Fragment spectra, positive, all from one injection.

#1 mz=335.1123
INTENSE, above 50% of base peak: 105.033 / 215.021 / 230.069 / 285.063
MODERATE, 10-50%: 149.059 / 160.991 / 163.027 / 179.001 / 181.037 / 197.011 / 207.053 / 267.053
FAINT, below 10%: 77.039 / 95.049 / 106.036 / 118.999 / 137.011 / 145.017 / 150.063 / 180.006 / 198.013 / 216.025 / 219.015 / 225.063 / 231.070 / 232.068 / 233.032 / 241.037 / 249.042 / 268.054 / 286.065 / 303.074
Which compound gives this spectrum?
Reads as metal adduct ion. RT = 223 s

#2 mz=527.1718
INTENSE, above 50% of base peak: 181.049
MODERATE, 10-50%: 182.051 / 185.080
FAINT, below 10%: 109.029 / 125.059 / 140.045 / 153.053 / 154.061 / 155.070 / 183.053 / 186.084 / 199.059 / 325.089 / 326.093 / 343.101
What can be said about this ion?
Tentatively COc1cc(C(=O)OCC2OC(Oc3cc(OC)c(OC)c(OC)c3)C(O)C(O)C2O)cc(OC)c1O or a related isomer (C24H30O13, [M+H]+). Likely class: Tannins. RT = 224 s.
Peak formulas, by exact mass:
  153.053 C8H9O3+
  181.049 C9H9O4+
  185.080 C9H13O4+
  325.089 C15H17O8+
Candidates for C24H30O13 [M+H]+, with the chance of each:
  COc1cc(C(=O)OCC2OC(Oc3cc(OC)c(OC)c(OC)c3)C(O)C(O)C2O)cc(OC)c1O, p=12%
  COc1cc(OC)c(OC2OC(COC(=O)c3cc(OC)c(O)c(OC)c3)C(O)C(O)C2O)c(OC)c1 (in silico), p=4%
  other, p=84%

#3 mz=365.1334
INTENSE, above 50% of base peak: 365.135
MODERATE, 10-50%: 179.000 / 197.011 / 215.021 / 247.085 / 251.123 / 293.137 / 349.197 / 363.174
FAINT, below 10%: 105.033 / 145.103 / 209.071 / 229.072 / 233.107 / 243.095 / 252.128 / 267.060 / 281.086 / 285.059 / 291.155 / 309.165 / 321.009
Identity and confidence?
Tentative composition C20H22NaO5+. A better scan would help confirm this. RT = 230 s

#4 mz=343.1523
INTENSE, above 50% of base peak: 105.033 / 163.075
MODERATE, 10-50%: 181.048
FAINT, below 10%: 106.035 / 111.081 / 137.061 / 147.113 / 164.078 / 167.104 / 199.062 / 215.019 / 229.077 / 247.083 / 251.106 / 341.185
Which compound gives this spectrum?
[M+H]+ of C20H22O5; best candidate, uncertain: Di(propylene glycol) dibenzoate, CC(COCC(C)OC(=O)c1ccccc1)OC(=O)c1ccccc1. Likely class: Benzene and substituted derivatives. RT = 231 s.
Peak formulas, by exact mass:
  105.033 C7H5O+
  137.061 C8H9O2+
  163.075 C10H11O2+
  181.048 C9H9O4+
Candidates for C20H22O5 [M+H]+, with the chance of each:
  Di(propylene glycol) dibenzoate, CC(COCC(C)OC(=O)c1ccccc1)OC(=O)c1ccccc1, p=59%
  2-(2-benzoyloxypropoxy)propyl benzoate, CC(COC(=O)c1ccccc1)OCC(C)OC(=O)c1ccccc1, p=11%
  3-(3-benzoyloxypropoxy)propyl benzoate, O=C(OCCCOCCCOC(=O)c1ccccc1)c1ccccc1, p=10%
  2-(1-benzoyloxypropan-2-yloxy)propyl benzoate, CC(COC(=O)c1ccccc1)OC(C)COC(=O)c1ccccc1, p=9%
  other, p=11%

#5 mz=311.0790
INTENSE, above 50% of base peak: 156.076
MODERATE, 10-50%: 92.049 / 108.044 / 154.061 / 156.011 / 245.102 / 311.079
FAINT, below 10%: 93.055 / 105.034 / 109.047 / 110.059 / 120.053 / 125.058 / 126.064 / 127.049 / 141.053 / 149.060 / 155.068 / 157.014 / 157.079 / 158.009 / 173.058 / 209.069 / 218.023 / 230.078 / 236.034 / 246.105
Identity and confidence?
Tentatively Sulfadimethoxine, COc1cc(NS(=O)(=O)c2ccc(N)cc2)nc(OC)n1 or a related isomer (C12H14N4O4S, [M+H]+). A better scan would help confirm this. RT = 232 s.
Peak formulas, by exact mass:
  92.049 C6H6N+
  108.044 C6H6NO+
  149.060 C9H9O2+
  154.061 C6H8N3O2+
  156.011 C6H6NO2S+
  156.076 C6H10N3O2+
  245.102 C12H13N4O2+ (loss of H2O2S)
  311.079 C12H15N4O4S+ precursor
Candidates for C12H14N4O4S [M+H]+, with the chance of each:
  Sulfadimethoxine, COc1cc(NS(=O)(=O)c2ccc(N)cc2)nc(OC)n1, p=24%
  Sulfadoxine, COc1ncnc(NS(=O)(=O)c2ccc(N)cc2)c1OC, p=7%
  sulphamoprine, COc1cc(OC)nc(NS(=O)(=O)c2ccc(N)cc2)n1, p=3%
  other, p=66%

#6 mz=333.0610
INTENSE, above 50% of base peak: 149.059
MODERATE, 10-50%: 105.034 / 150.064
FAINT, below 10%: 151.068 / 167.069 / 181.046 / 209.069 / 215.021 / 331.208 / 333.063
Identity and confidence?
Tentatively Sulfadimethoxine, COc1cc(NS(=O)(=O)c2ccc(N)cc2)nc(OC)n1 or a related isomer (C12H14N4O4S, [M+Na]+). Another ion of the same compound would help confirm this. RT = 232 s.
Peak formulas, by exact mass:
  105.034 C7H5O+
  333.063 C12H14N4NaO4S+ precursor

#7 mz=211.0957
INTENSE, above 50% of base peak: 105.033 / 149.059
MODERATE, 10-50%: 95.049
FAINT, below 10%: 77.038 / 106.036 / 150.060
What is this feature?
Likely 2-(2-Hydroxyethoxy)ethyl benzoate, O=C(OCCOCCO)c1ccccc1 (C11H14O4, [M+H]+). Likely class: Benzene and substituted derivatives. RT = 242 s.
Peak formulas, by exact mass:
  77.038 C6H5+ phenyl
  95.049 C6H7O+
  105.033 C7H5O+ benzoyl
  149.059 C9H9O2+ (piece *CCOC(=O)c1ccccc1)
Candidates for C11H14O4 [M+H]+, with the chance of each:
  2-(2-Hydroxyethoxy)ethyl benzoate, O=C(OCCOCCO)c1ccccc1, p=75%
  other, p=25%

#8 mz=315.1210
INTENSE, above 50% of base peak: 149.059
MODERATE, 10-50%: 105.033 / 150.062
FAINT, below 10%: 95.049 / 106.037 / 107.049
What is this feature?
Likely Diethylene glycol dibenzoate, O=C(OCCOCCOC(=O)c1ccccc1)c1ccccc1 (C18H18O5, [M+H]+). A better scan would help confirm this. RT = 245 s.
Peak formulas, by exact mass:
  105.033 C7H5O+ benzoyl
  149.059 C9H9O2+ (piece *CCOC(=O)c1ccccc1)
Candidates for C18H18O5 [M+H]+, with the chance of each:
  Diethylene glycol dibenzoate, O=C(OCCOCCOC(=O)c1ccccc1)c1ccccc1, p=80%
  other, p=20%

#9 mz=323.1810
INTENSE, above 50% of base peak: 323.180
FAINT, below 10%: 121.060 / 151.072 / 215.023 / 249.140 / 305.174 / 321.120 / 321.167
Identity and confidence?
The ion is C16H28NaO5+. A better scan would help confirm this. RT = 247 s

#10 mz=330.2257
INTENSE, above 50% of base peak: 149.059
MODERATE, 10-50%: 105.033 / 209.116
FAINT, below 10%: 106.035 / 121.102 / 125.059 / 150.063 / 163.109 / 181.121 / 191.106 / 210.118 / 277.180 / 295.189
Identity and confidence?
Likely formula C17H28O5 ([M+NH4]+, ion C17H32NO5+). A better scan would help confirm this. RT = 260 s.
Peak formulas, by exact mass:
  105.033 C7H5O+
  149.059 C9H9O2+

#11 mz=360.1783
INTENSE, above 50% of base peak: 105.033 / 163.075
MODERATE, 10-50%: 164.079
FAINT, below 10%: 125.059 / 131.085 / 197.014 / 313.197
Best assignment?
[M+NH4]+ of C20H22O5; best candidate, uncertain: Di(propylene glycol) dibenzoate, CC(COCC(C)OC(=O)c1ccccc1)OC(=O)c1ccccc1. Likely class: Benzene and substituted derivatives. RT = 265 s.
Peak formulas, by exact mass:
  105.033 C7H5O+
  125.059 C7H9O2+
  131.085 C10H11+
  163.075 C10H11O2+
Candidates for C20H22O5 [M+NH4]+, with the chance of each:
  Di(propylene glycol) dibenzoate, CC(COCC(C)OC(=O)c1ccccc1)OC(=O)c1ccccc1, p=62%
  2-(2-benzoyloxypropoxy)propyl benzoate, CC(COC(=O)c1ccccc1)OCC(C)OC(=O)c1ccccc1, p=14%
  2-(1-benzoyloxypropan-2-yloxy)propyl benzoate, CC(COC(=O)c1ccccc1)OC(C)COC(=O)c1ccccc1, p=6%
  3-(3-benzoyloxypropoxy)propyl benzoate, O=C(OCCCOCCCOC(=O)c1ccccc1)c1ccccc1, p=4%
  other, p=14%

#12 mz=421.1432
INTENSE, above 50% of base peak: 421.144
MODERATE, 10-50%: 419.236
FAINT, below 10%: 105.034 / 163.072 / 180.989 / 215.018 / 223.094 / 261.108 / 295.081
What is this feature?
Tentative composition C19H26NaO9+. A better scan would help confirm this. RT = 270 s.
Peak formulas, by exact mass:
  105.034 C7H5O+
  163.072 C8H12NaO2+
  261.108 C13H18NaO4+
  421.144 C19H26NaO9+ precursor

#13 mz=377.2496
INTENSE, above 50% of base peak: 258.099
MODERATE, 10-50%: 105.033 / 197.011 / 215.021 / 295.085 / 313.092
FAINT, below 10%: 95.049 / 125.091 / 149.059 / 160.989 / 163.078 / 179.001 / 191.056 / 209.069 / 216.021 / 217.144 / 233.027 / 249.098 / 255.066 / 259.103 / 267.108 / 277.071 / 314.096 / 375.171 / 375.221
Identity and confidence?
Tentative composition C19H37O7+. A better scan would help confirm this. Some main peaks are unassigned, so the spectrum may be mixed. RT = 270 s

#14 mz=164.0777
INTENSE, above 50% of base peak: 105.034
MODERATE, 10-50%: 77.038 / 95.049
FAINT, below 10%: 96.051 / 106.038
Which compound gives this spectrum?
The ion is C10H11O2+. What was isolated is the M+1 isotope of that ion. RT = 271 s

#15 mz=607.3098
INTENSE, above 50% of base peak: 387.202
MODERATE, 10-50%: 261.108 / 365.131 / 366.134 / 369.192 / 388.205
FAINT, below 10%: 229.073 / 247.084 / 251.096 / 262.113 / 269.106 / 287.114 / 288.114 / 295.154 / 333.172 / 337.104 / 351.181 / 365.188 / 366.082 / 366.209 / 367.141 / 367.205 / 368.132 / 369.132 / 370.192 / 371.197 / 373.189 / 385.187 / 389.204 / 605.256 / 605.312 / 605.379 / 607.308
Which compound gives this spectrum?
Tentative composition C33H43N4O7+. A better scan would help confirm this. RT = 280 s.
Peak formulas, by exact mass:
  261.108 C10H17N2O6+
  365.131 C17H21N2O7+
  367.141 C19H19N4O4+
  370.192 C24H24N3O+
  387.202 C20H27N4O4+
  607.308 C33H43N4O7+ precursor

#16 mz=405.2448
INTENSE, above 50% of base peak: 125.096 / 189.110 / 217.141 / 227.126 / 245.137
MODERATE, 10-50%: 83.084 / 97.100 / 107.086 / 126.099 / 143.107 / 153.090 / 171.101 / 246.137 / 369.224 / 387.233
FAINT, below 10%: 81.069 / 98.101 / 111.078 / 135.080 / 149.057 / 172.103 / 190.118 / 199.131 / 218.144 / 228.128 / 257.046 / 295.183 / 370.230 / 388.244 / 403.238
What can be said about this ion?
Tentative composition C20H37O8+. RT = 281 s.
Peak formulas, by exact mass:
  81.069 C6H9+
  83.084 C6H11+
  97.100 C7H13+
  107.086 C8H11+
  125.096 C8H13O+
  135.080 C9H11O+
  143.107 C8H15O2+
  153.090 C9H13O2+
  171.101 C9H15O3+
  189.110 C9H17O4+
  199.131 C11H19O3+
  227.126 C12H19O4+
  245.137 C12H21O5+
  369.224 C20H33O6+ (loss of 2 H2O)

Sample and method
Species: Homo sapiens
Mass spectrometer: maXis
Preparation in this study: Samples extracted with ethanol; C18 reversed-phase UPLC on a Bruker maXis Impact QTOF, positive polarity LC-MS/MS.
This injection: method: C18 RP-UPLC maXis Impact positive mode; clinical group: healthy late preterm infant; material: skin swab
